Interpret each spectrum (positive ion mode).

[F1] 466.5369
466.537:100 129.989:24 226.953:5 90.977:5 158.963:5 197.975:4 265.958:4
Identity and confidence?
Reads as inorganic or metal-containing ion. RT = 11.2 min

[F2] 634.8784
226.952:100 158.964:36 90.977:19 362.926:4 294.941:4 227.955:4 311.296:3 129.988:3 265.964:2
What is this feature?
Reads as inorganic or metal-containing ion. RT = 11.3 min

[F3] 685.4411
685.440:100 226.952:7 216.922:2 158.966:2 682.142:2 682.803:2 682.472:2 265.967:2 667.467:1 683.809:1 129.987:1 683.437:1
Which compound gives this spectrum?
Ion formula C42H63NaO4P+; adduct and structure open. Another ion of the same compound would help confirm this. RT = 11.3 min

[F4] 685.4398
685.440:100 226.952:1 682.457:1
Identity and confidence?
Ion formula C42H63NaO4P+; adduct and structure open. Another ion of the same compound would help confirm this. RT = 11.3 min

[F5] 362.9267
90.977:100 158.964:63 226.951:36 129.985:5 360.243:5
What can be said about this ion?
Reads as inorganic or metal-containing ion. RT = 11.4 min

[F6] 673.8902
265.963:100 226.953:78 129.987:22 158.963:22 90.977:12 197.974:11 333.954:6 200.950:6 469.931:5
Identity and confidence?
Reads as inorganic or metal-containing ion. RT = 11.5 min

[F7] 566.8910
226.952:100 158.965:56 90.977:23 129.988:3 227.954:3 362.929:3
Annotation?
Reads as inorganic or metal-containing ion. RT = 11.5 min

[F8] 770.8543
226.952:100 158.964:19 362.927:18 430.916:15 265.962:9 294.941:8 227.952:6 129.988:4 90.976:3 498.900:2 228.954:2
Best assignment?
Reads as salt cluster ion (C11H7O18F6Na10+). This scan alone may not settle the call. RT = 11.6 min

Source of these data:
Source: Mus musculus
Mass spectrometer: impact
Preparation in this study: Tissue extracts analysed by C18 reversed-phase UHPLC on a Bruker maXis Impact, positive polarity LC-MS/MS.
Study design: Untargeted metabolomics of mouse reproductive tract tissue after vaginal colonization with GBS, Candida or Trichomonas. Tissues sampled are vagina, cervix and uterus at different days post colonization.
Material: uterus
Treatment: Candida colonization
Method: C18 RP-UHPLC positive maXis Impact
MassIVE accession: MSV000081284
